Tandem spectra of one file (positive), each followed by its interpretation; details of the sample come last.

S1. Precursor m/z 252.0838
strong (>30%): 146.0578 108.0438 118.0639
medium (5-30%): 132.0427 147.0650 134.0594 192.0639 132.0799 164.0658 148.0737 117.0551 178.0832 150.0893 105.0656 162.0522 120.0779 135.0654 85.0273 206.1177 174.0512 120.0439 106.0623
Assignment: Ion C12H14NO5+, likely [M+H]+ of C12H13NO5; structure open. Estimated probability 0.82. tR 135 s.
Peaks: 85.0273: C4H5O2+; 108.0438: C6H6NO+; 117.0551: C5H9O3+; 118.0639: C8H8N+; 120.0439: C7H6NO+; 132.0427: C8H6NO+; 132.0799: C9H10N+; 134.0594: C8H8NO+; 147.0650: C6H11O4+; 148.0737: C9H10NO+; 192.0639: C10H10NO3+ (C2H4O2 lost)

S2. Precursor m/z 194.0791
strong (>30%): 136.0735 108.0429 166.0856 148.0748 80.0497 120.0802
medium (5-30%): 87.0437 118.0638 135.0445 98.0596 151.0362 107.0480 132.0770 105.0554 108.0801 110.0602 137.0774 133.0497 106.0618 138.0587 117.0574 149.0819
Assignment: Composition C10H12NO3+; not identified further. Estimated probability 0.99. tR 146 s.
Peaks: 80.0497: C5H6N+; 87.0437: C4H7O2+; 98.0596: C5H8NO+ (C5H4O2 lost); 105.0554: C4H9O3+ (C6H3N lost); 107.0480: C7H7O+ (C3H5NO2 lost); 108.0429: C6H6NO+ (C4H6O2 lost); 108.0801: C7H10N+ (C3H2O3 lost); 110.0602: C6H8NO+ (C4H4O2 lost); 118.0638: C8H8N+ (C2H4O3 lost); 120.0802: C8H10N+ (C2H2O3 lost); 135.0445: C8H7O2+ (C2H5NO lost); 148.0748: C9H10NO+ (CH2O2 lost); 166.0856: C9H12NO2+ (CO lost)

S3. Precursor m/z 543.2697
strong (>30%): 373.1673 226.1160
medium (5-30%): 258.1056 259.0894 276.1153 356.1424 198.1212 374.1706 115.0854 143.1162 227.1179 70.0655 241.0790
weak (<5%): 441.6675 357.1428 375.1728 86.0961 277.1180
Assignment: Tentative composition C23H39N6O9+. Estimated probability 0.70. tR 133 s.
Peaks: 70.0655: C4H8N+; 115.0854: C5H11N2O+

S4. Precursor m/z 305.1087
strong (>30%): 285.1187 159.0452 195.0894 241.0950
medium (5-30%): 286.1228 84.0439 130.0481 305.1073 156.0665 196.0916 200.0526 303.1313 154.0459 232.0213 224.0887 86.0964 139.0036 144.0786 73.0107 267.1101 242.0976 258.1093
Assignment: Precursor loses CH2O2 + H2O to 241.0950. Small ions: 86.0964 C5H12N+. tR 153 s.

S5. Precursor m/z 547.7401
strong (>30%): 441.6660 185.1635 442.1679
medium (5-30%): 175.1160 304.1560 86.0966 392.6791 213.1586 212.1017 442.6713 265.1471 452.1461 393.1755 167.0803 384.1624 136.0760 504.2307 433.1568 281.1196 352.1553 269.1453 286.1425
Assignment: Small ions: 86.0966 C5H12N+. tR 127 s.

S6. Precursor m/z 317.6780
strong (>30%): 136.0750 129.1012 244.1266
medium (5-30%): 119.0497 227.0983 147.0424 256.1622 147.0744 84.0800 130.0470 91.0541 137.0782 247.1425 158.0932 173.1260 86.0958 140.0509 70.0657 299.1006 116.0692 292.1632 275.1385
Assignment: Small ions: 116.0692 C5H10NO2+, 86.0958 C5H12N+, 84.0800 C5H10N+, 70.0657 C4H8N+. tR 115 s.

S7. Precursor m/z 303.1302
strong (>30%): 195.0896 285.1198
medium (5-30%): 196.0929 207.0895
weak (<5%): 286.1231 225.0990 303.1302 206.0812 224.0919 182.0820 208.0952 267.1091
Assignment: [M+H]+ of C16H18N2O4; best candidate, uncertain: Aspergillspin B, OCC(O)C(O)CC(O)c1nccc2c1[nH]c1ccccc12. Class: Harmala alkaloids. Estimated probability 0.63. tR 134 s.
Peaks: 195.0896: C13H11N2+; 206.0812: C11H12NO3+ (C5H7NO lost); 207.0895: C14H11N2+ (C2H8O4 lost); 285.1198: C16H17N2O3+ (H2O lost); 303.1302: C16H19N2O4+ precursor
Ranked candidates for C16H18N2O4 [M+H]+: Aspergillspin B, OCC(O)C(O)CC(O)c1nccc2c1[nH]c1ccccc12, p=0.63; not listed, p=0.37

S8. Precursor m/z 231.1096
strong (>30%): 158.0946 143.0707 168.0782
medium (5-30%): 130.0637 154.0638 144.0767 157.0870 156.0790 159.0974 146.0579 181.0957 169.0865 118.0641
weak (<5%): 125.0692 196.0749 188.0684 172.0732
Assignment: [M+H]+ of C13H14N2O2, probably Tetrahydroharman-3-carboxylic acid, CC1NC(C(=O)O)Cc2c1[nH]c1ccccc21. Class: Harmala alkaloids. Estimated probability 0.73. tR 153 s.
Peaks: 118.0641: C8H8N+; 125.0692: C6H9N2O+; 130.0637: C9H8N+ indolylmethyl (quinolinium); 154.0638: C11H8N+ (C2H7NO2 lost); 156.0790: C11H10N+ (C2H5NO2 lost); 158.0946: C11H12N+ (C2H3NO2 lost); 181.0957: C9H13N2O2+ (C4H2 lost)
Ranked candidates for C13H14N2O2 [M+H]+: Tetrahydroharman-3-carboxylic acid, CC1NC(C(=O)O)Cc2c1[nH]c1ccccc21, p=0.73; CC1c2c([nH]c3ccccc23)CNC1C(=O)O, p=0.04; not listed, p=0.23

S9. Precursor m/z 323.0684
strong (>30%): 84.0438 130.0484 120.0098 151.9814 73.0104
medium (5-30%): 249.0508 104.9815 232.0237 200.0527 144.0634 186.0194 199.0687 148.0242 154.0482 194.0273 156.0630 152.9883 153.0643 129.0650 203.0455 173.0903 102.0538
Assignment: [M+H]+ of C11H18N2O5S2; best candidate, uncertain: gamma-glutamyl-S-allylmercaptocysteine, C=CCSSCC(NC(=O)CCC(N)C(=O)O)C(=O)O. Estimated probability 0.68. tR 147 s.
Peaks: 73.0104: C3H5S+; 84.0438: C4H6NO+; 102.0538: C4H8NO2+; 120.0098: C3H6NO2S+; 129.0650: C5H9N2O2+; 130.0484: C5H8NO3+; 153.0643: C7H9N2O2+; 154.0482: C7H8NO3+; 173.0903: C7H13N2O3+; 194.0273: C9H8NO2S+; 249.0508: C8H13N2O5S+ (C3H6S lost)
Ranked candidates for C11H18N2O5S2 [M+H]+: gamma-glutamyl-S-allylmercaptocysteine, C=CCSSCC(NC(=O)CCC(N)C(=O)O)C(=O)O, p=0.68; not listed, p=0.32

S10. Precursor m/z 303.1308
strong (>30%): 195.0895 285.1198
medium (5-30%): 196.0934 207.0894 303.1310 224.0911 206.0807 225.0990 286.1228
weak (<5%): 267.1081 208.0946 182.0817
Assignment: [M+H]+ of C16H18N2O4; best candidate, uncertain: Aspergillspin B, OCC(O)C(O)CC(O)c1nccc2c1[nH]c1ccccc12. Class: Harmala alkaloids. Estimated probability 0.63. tR 131 s.
Peaks: 195.0895: C13H11N2+; 206.0807: C11H12NO3+ (C5H7NO lost); 207.0894: C14H11N2+ (C2H8O4 lost); 224.0911: C11H14NO4+ (C5H5N lost); 285.1198: C16H17N2O3+ (H2O lost); 303.1310: C16H19N2O4+ precursor
Ranked candidates for C16H18N2O4 [M+H]+: Aspergillspin B, OCC(O)C(O)CC(O)c1nccc2c1[nH]c1ccccc12, p=0.63; not listed, p=0.37

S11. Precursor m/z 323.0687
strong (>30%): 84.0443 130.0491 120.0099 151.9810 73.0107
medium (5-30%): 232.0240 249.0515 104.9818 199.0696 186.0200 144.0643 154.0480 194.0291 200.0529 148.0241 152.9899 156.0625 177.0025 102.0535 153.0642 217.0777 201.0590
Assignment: [M+H]+ of C11H18N2O5S2; best candidate, uncertain: gamma-glutamyl-S-allylmercaptocysteine, C=CCSSCC(NC(=O)CCC(N)C(=O)O)C(=O)O. Class: Carboxylic acids and derivatives. Estimated probability 0.68. tR 146 s.
Peaks: 73.0107: C3H5S+; 84.0443: C4H6NO+; 102.0535: C4H8NO2+; 120.0099: C3H6NO2S+; 130.0491: C5H8NO3+; 144.0643: C6H10NO3+; 153.0642: C7H9N2O2+; 154.0480: C7H8NO3+; 177.0025: C6H9O2S2+; 186.0200: C7H8NO3S+; 194.0291: C6H12NO2S2+; 199.0696: C8H11N2O4+; 200.0529: C8H10NO5+; 201.0590: C9H13O3S+; 249.0515: C8H13N2O5S+ (C3H6S lost)
Ranked candidates for C11H18N2O5S2 [M+H]+: gamma-glutamyl-S-allylmercaptocysteine, C=CCSSCC(NC(=O)CCC(N)C(=O)O)C(=O)O, p=0.68; not listed, p=0.32

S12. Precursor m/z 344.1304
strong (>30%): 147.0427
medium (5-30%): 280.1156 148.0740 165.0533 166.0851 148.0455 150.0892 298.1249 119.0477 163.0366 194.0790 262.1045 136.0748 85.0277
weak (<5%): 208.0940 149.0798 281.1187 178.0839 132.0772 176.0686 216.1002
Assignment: Tentative composition C15H22NO8+. Estimated probability 0.80. tR 120 s.
Peaks: 85.0277: C4H5O2+; 119.0477: C8H7O+; 147.0427: C9H7O2+; 165.0533: C9H9O3+; 166.0851: C9H12NO2+; 194.0790: C10H12NO3+; 280.1156: C14H18NO5+ (CH2O2 + H2O lost); 298.1249: C14H20NO6+ (CH2O2 lost)

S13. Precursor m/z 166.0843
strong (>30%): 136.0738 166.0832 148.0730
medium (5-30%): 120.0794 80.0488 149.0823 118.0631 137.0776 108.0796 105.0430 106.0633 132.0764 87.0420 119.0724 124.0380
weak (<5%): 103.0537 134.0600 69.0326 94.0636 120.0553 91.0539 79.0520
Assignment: Precursor loses H2O to 148.0730, CH2O to 136.0738, CH2O2 to 120.0794. tR 148 s.

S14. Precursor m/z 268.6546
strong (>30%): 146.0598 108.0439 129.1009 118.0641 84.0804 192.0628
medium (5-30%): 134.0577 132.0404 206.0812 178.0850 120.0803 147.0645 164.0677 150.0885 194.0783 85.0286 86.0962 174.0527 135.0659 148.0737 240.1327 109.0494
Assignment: Unknown. tR 140 s.

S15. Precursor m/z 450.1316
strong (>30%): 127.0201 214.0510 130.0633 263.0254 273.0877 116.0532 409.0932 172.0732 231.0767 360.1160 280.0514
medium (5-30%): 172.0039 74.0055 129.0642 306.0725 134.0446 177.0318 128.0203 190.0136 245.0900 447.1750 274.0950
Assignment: Ion C17H28N3O7S2+, likely [M+H]+ of C17H27N3O7S2; structure open. Class: Carboxylic acids and derivatives. Estimated probability 0.88. tR 117 s.
Peaks: 74.0055: C2H4NS+; 116.0532: C5H10NS+; 127.0201: C6H7OS+; 128.0203: CH6NO6+; 129.0642: C5H9N2O2+; 130.0633: C9H8N+; 134.0446: C4H8NO4+; 231.0767: C12H11N2O3+; 263.0254: C6H15O7S2+
Ranked candidates for C17H27N3O7S2 [M+H]+: C=CCSCC(NC(=O)CCC(N)C(=O)O)C(=O)NC(C[S+]([O-])CC=C)C(=O)O (in silico), p=0.13; not listed, p=0.87

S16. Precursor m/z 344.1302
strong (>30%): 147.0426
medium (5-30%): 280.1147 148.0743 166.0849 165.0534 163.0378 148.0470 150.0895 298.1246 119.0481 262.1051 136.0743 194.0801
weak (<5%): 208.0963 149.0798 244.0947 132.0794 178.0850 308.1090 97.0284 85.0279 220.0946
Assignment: Ion C15H22NO8+, likely [M+H]+ of C15H21NO8; structure open. This scan alone may not settle the call. Estimated probability 0.88. tR 118 s.
Peaks: 119.0481: C8H7O+; 132.0794: C9H10N+; 136.0743: C8H10NO+; 147.0426: C9H7O2+; 148.0743: C9H10NO+; 150.0895: C9H12NO+; 163.0378: C9H7O3+; 165.0534: C9H9O3+; 166.0849: C9H12NO2+; 194.0801: C10H12NO3+; 208.0963: C11H14NO3+; 244.0947: C14H14NO3+; 262.1051: C14H16NO4+ (CH6O4 lost)
Ranked candidates for C15H21NO8 [M+H]+: N-(1-deoxy-fructopyranos-1-yl)-tyrosine betaine, O=C(O)C(Cc1ccc(O)cc1)NCC1(O)OCC(O)C(O)C1O, p=0.13; O=C(O)C(Cc1ccc(O)cc1)NCC(=O)C(O)C(O)C(O)CO, p=0.09; not listed, p=0.78

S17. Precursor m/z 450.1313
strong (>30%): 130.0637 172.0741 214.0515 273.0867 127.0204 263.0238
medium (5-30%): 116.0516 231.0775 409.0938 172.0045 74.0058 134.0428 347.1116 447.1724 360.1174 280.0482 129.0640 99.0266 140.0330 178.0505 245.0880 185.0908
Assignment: Ranked ion formulas (unconfirmed): C20H24N3O7S+, score 0.16. tR 116 s.

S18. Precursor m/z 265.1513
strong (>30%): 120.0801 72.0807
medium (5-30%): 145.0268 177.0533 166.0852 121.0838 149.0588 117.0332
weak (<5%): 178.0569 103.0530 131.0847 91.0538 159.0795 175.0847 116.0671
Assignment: Ion C14H21N2O3+, likely [M+H]+ of C14H20N2O3; structure open. Class: Carboxylic acids and derivatives. Estimated probability 0.94. tR 123 s.
Peaks: 72.0807: C4H10N+; 91.0538: C7H7+; 103.0530: C8H7+; 117.0332: C8H5O+; 120.0801: C8H10N+; 131.0847: C10H11+; 145.0268: C9H5O2+; 149.0588: C9H9O2+; 166.0852: C9H12NO2+ (C5H9NO lost); 177.0533: C10H9O3+ (C4H12N2 lost)
Ranked candidates for C14H20N2O3 [M+H]+: Valylphenylalanine, CC(C)C(N)C(=O)NC(Cc1ccccc1)C(=O)O, p=0.10; not listed, p=0.90

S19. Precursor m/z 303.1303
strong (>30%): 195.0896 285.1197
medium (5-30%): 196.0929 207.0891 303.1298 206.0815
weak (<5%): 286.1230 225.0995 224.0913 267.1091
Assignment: [M+H]+ of C16H18N2O4; best candidate, uncertain: Aspergillspin B, OCC(O)C(O)CC(O)c1nccc2c1[nH]c1ccccc12. Class: Harmala alkaloids. Estimated probability 0.63. tR 133 s.
Peaks: 195.0896: C13H11N2+; 206.0815: C11H12NO3+ (C5H7NO lost); 224.0913: C11H14NO4+ (C5H5N lost); 285.1197: C16H17N2O3+ (H2O lost)
Ranked candidates for C16H18N2O4 [M+H]+: Aspergillspin B, OCC(O)C(O)CC(O)c1nccc2c1[nH]c1ccccc12, p=0.63; not listed, p=0.37

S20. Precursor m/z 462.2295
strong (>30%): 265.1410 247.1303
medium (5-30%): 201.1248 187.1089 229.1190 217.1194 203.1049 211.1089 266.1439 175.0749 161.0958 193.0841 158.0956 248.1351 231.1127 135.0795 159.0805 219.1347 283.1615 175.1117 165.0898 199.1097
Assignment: Tentatively dihydrophaseic acid 4-O-glucoside, CC(C=CC1(O)C2(C)COC1(C)CC(OC1OC(CO)C(O)C(O)C1O)C2)=CC(=O)O or a related isomer (C21H32O10, [M+NH4]+). Class: Prenol lipids. Estimated probability 0.66. tR 118 s.
Peaks: 135.0795: C9H11O+; 158.0956: C11H12N+; 159.0805: C11H11O+; 161.0958: C11H13O+; 165.0898: C10H13O2+; 175.0749: C11H11O2+; 175.1117: C12H15O+; 193.0841: C11H13O3+; 199.1097: C14H15O+; 201.1248: C14H17O+; 203.1049: C13H15O2+; 247.1303: C15H19O3+; 265.1410: C15H21O4+
Ranked candidates for C21H32O10 [M+NH4]+: dihydrophaseic acid 4-O-glucoside, CC(C=CC1(O)C2(C)COC1(C)CC(OC1OC(CO)C(O)C(O)C1O)C2)=CC(=O)O, p=0.42; CC1C2(OC3OC(CO)C(O)C(O)C3O)CC34CC(=O)OC3(CC(O)C4C)C1(C)CO2, p=0.11; not listed, p=0.47

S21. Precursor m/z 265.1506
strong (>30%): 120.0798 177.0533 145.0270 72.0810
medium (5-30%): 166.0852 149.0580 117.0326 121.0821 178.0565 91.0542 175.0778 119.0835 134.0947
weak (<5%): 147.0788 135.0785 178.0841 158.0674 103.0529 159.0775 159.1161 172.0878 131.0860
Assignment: Tentatively Phenamide, CC(C)(N)CC(=O)NC(Cc1ccccc1)C(=O)O or a related isomer (C14H20N2O3, [M+H]+). Class: Carboxylic acids and derivatives. This scan alone may not settle the call. Estimated probability 0.50. tR 121 s.
Peaks: 72.0810: C4H10N+; 91.0542: C7H7+; 103.0529: C8H7+; 117.0326: C8H5O+; 120.0798: C8H10N+; 134.0947: C9H12N+; 135.0785: C9H11O+; 145.0270: C9H5O2+; 147.0788: C10H11O+; 149.0580: C9H9O2+; 159.0775: C6H11N2O3+; 166.0852: C9H12NO2+ (C5H9NO lost); 177.0533: C10H9O3+ (C4H12N2 lost); 178.0841: C10H12NO2+ (C4H9NO lost)

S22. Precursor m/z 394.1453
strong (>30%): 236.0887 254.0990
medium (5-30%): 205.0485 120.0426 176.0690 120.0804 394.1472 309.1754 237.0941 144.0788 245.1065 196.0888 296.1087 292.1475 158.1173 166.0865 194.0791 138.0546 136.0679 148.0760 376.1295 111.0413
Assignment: Tentative composition C19H24NO8+. Estimated probability 0.50. tR 142 s.
Peaks: 120.0426: C7H6NO+; 120.0804: C8H10N+; 138.0546: C7H8NO2+; 144.0788: C10H10N+; 148.0760: C9H10NO+; 158.1173: C8H16NO2+; 166.0865: C9H12NO2+; 176.0690: C10H10NO2+; 194.0791: C10H12NO3+; 205.0485: C11H9O4+; 394.1472: C19H24NO8+ precursor

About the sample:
Source given for the study: food metagenome
Acquired on: maXis
Material: food
Method: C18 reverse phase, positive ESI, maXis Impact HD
Extract: ethanol-water
Title: GFOP - Food - Plate1-26;28
Tags: Food, Global FoodOmics, GFOP, Beverage
